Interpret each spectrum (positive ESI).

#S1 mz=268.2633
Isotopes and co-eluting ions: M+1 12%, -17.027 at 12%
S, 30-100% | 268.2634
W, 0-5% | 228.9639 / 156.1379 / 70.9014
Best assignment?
Tentative composition C17H34NO+. This scan alone may not settle the call. Eluted at 4.9 min. Collision energy 23.

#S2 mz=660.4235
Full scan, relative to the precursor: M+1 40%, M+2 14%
S, 30-100% | 184.0734 [C5H15NO4P+] / 660.4226 [C34H63NO9P+ precursor]
M, 5-30% | 202.0778 / 133.0861 / 89.0597
W, 0-5% | 115.0732 / 430.4085 / 436.3979 / 111.9942
Best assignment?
A weak lead: PS O-28:3, C34H62NO9P, [M+H]+. This scan alone may not settle the call. Estimated probability 0.69. Eluted at 4.9 min. Collision energy 23.

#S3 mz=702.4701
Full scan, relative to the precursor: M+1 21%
S, 30-100% | 184.0733 [C5H15NO4P+] / 702.4702 [C37H69NO9P+ precursor]
M, 5-30% | 643.3568
W, 0-5% | 76.0865 / 105.0921 / 517.3848 / 188.9268 / 333.3073 / 115.9804 / 151.8175 / 395.8060 / 171.9895 / 153.1184 / 228.8831
Annotation?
Tentative composition C37H69NO9P+. Estimated probability 0.59. Eluted at 5.2 min. Collision energy 23.

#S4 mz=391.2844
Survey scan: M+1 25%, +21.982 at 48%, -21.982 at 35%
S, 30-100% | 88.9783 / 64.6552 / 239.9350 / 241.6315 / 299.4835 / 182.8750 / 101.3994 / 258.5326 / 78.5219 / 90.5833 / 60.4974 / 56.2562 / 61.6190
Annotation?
Ion formula C24H39O4+; adduct and structure open. This scan alone may not settle the call. Some main peaks are unassigned, so the spectrum may be mixed. Eluted at 5.3 min. Collision energy 23.

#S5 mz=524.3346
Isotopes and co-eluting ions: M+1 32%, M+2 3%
S, 30-100% | 184.0732 [C5H15NO4P+]
M, 5-30% | 185.0768
W, 0-5% | 483.2466 / 89.0598 / 133.0858 / 489.7591
Best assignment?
Tentative composition C25H51NO8P+. Estimated probability 0.85. Eluted at 4.6 min. Collision energy 23.

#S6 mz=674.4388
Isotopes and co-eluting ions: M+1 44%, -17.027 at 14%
S, 30-100% | 184.0732 [C5H15NO4P+]
M, 5-30% | 674.4426 [C35H65NO9P+ precursor] / 202.0893
W, 0-5% | 89.0597 / 133.0860 / 615.3250 / 367.7076 / 185.0773 / 102.0774 / 134.1149
Which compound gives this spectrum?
A weak lead: PS 29:1, C35H66NO10P, [M+H-H2O]+. Estimated probability 0.69. Eluted at 4.8 min. Collision energy 23.

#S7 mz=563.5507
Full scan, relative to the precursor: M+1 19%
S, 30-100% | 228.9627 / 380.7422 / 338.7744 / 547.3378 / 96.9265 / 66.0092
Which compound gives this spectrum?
Likely inorganic or metal-containing ion. Estimated probability 0.65. Eluted at 5.2 min. Collision energy 23.

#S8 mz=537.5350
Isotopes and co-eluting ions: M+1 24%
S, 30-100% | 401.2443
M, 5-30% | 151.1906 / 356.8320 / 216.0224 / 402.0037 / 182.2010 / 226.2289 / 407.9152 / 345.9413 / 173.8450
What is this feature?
Ion formula C34H69N2O2+; adduct and structure open. This scan alone may not settle the call. Eluted at 5.2 min. Collision energy 23.

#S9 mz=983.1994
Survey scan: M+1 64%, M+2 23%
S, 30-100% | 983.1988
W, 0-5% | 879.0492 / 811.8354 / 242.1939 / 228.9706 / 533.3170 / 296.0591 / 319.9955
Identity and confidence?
Tentative composition C50H40NaO20+. Another ion of the same compound would help confirm this. Eluted at 4.7 min. Collision energy 23.

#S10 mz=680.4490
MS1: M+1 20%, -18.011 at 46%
S, 30-100% | 184.0730 [C5H15NO4P+] / 680.4462 [C34H67NO10P+ precursor]
W, 0-5% | 185.0769 / 607.1323 / 337.3622 / 653.0399
Which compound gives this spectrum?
Likely the lipid PS 28:0 (C34H66NO10P, [M+H]+). Estimated probability 0.81. Eluted at 5.2 min. Collision energy 23.

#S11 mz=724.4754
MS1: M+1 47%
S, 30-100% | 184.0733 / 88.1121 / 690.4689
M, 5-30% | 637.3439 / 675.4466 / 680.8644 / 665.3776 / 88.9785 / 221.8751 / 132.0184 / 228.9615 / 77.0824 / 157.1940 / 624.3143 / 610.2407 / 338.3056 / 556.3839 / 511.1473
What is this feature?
Candidate ion formulas, none certain: C36H71NO11P+, score 0.68. Under C36H71NO11P+: assigned ions: 556.3839 C30H54NO8+, 338.3056 C21H40NO2+, 184.0733 C5H15NO4P+, 88.1121 C5H14N+. Eluted at 5.1 min. Collision energy 23.

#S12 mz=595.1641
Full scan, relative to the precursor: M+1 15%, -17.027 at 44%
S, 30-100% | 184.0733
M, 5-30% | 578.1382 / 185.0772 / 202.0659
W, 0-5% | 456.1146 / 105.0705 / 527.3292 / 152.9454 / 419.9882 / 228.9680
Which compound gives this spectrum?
Candidate ion formulas, none certain: C21H32N4O14P+, score 0.08. Eluted at 4.6 min. Collision energy 23.

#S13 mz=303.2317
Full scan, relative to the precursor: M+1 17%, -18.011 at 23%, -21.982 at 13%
S, 30-100% | 303.2321 [C20H31O2+ precursor]
M, 5-30% | 257.2262 [C19H29+ (CH2O2 lost)] / 237.1335 / 247.1670
Identity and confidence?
Ion C20H31O2+, likely [M+H]+ of C20H30O2; structure open. Class: Prenol lipids. Estimated probability 0.78. Eluted at 4.7 min. Collision energy 23.
Ranked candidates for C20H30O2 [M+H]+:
(5xi,9xi,13alpha)-Pimara-7,15-dien-18-oic acid, C=CC1(C)CCC2C(=CCC3C(C)(C(=O)O)CCCC23C)C1: 0.36
something else: 0.64

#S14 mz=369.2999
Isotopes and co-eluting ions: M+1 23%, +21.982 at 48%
S, 30-100% | 369.2996 [C22H41O4+ precursor]
M, 5-30% | 127.1117 [C8H15O+] / 57.0699 [C4H9+] / 81.0699 [C6H9+]
W, 0-5% | 99.0804 [C6H11O+] / 109.1011 [C8H13+] / 155.1430 [C10H19O+] / 71.0855 [C5H11+] / 225.1848 / 67.0542 / 145.1224
What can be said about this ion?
Tentative composition C22H41O4+. Eluted at 5.1 min. Collision energy 23.

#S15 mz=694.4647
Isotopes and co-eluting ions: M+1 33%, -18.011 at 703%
S, 30-100% | 184.0734 [C5H15NO4P+]
M, 5-30% | 662.4389 [C34H65NO9P+ (CH4O lost)] / 202.0894 / 694.4645 [C35H69NO10P+ precursor] / 228.9706 / 666.2200 / 285.2778 [C18H37O2+] / 349.0688 [C13H18O9P+]
Annotation?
A weak lead: PS 29:0, C35H68NO10P, [M+H]+. Estimated probability 0.56. Eluted at 5.0 min. Collision energy 23.

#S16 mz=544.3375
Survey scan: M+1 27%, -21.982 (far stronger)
S, 30-100% | 544.3369 [C26H52NNaO7P+ precursor] / 485.2639 [C23H43NaO7P+ (C3H9N lost)]
M, 5-30% | 104.1070 [C5H14NO+] / 202.0776 / 228.9700 / 146.9820 [C2H5NaO4P+] / 184.0735 / 86.0964 [C5H12N+]
W, 0-5% | 387.7922 / 203.0824 / 192.9034 / 124.0918 / 230.9505 / 132.1070
Best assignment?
Ion C26H52NNaO7P+, likely [M+Na]+ of C26H52NO7P; structure open. Estimated probability 0.92. Eluted at 4.7 min. Collision energy 23.

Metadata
Sample origin: Homo sapiens
MS platform: Thermo Orbitrap Exploris 240
Study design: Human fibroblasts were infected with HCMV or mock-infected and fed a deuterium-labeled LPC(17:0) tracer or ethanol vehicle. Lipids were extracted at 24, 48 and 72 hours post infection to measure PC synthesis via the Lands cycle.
Sample metadata: time: 72 hours post infection; treatment: mock infection; material: cultured fibroblast cells; strain: HFF-hTERT fibroblasts; sample source: Primary human fibroblast cells (HFF)
Dataset: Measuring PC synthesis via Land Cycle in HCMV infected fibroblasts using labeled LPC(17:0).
